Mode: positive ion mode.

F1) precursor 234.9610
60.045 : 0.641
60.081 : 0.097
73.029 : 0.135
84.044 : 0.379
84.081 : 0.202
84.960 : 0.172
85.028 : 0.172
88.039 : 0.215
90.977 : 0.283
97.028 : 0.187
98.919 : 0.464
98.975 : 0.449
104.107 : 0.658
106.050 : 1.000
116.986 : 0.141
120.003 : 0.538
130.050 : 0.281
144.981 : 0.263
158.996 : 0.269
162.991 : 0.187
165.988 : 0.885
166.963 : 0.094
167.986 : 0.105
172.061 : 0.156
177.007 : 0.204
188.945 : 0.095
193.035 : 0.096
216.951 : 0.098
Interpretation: Unknown. Retention 0.2 min.

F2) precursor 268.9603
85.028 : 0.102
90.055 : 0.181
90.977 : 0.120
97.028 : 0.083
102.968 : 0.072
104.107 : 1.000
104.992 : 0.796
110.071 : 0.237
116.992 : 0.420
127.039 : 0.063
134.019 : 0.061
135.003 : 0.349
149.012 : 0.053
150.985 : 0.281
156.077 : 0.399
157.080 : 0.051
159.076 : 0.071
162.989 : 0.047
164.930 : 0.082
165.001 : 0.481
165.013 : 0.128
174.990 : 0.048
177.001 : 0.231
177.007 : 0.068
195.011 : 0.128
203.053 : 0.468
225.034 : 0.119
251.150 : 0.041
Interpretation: By mass alone: 85.028 C4H5O2+. Retention 0.2 min.

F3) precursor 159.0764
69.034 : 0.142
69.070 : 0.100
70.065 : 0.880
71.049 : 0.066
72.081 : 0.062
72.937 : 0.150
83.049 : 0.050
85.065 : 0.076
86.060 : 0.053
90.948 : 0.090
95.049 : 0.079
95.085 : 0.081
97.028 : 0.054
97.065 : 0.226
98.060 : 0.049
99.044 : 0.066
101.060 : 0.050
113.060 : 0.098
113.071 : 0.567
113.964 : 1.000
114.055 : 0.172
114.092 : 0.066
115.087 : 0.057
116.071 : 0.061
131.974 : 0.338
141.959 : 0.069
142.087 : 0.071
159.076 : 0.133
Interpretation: Likely formula C6H10N2O3 ([M+H]+, ion C6H11N2O3+). Retention 0.3 min.
Fragment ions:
69.034 = C4H5O+ loss of C2H6N2O2
69.070 = C5H9+ loss of CH2N2O3
70.065 = C4H8N+ loss of C2H3NO3
71.049 = C4H7O+ loss of C2H4N2O2
72.081 = C4H10N+ loss of C2HNO3
83.049 = C5H7O+ loss of CH4N2O2
85.065 = C5H9O+ loss of CH2N2O2
86.060 = C4H8NO+ loss of C2H3NO2
97.028 = C5H5O2+ loss of CH6N2O
98.060 = C5H8NO+ loss of CH3NO2
99.044 = C5H7O2+ loss of CH4N2O
101.060 = C5H9O2+ loss of CH2N2O
113.071 = C5H9N2O+ loss of CH2O2
114.055 = C5H8NO2+ loss of CH3NO
115.087 = C5H11N2O+ loss of CO2
116.071 = C5H10NO2+ loss of HNCO
159.076 = C6H11N2O3+ precursor

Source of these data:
Organism: Homo sapiens
MS platform: Q Exactive
Study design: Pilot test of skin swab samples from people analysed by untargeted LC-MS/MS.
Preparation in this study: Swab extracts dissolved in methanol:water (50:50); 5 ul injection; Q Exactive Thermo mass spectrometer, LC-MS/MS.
Method: Q Exactive, LC-MS/MS
Material: skin swab
Extract: methanol:water (50:50)
Title: CMI Loreal pilot swab samples test
Keywords: skin
Repository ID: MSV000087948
